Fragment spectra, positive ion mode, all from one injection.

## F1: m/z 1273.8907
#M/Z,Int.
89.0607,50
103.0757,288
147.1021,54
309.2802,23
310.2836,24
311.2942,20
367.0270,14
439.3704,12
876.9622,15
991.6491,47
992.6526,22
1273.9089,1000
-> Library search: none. No confident formula. Fragments with one fitting formula: 147.1021 C7H15O3+, 103.0757 C5H11O2+, 89.0607 C4H9O2+. Commonly read as 89.0607 (polyethylene glycol unit), though other structures fit. RT 10.3 min.

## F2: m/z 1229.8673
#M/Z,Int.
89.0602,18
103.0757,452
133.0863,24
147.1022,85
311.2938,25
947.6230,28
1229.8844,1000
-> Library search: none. No confident formula. Fragments with one fitting formula: 147.1022 C7H15O3+, 103.0757 C5H11O2+. RT 10.6 min.

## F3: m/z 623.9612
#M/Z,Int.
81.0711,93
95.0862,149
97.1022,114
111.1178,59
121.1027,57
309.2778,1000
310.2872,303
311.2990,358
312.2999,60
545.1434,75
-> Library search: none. No confident formula. Fragments with one fitting formula: 111.1178 C8H15+, 97.1022 C7H13+, 95.0862 C7H11+. RT 10.6 min.

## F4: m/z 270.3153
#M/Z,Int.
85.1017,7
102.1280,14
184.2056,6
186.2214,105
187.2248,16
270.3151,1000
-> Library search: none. No confident formula. Fragments with one fitting formula: 102.1280 C6H16N+, 85.1017 C6H13+. RT 10.7 min.

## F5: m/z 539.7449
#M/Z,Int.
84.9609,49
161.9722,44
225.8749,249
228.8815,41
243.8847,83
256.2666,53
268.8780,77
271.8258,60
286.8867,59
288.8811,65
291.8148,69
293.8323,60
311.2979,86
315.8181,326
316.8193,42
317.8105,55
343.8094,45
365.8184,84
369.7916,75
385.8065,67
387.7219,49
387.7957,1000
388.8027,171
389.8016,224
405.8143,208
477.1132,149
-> Likely inorganic or metal-containing ion. RT 10.9 min.

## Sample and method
Species: Homo sapiens
Mass spectrometer: Q Exactive
Study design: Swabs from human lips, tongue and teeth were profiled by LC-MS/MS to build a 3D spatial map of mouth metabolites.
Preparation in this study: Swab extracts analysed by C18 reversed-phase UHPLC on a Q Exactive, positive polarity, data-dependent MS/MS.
Material: mouth swab
Method: C18 RP-UHPLC, Q Exactive, positive mode
Data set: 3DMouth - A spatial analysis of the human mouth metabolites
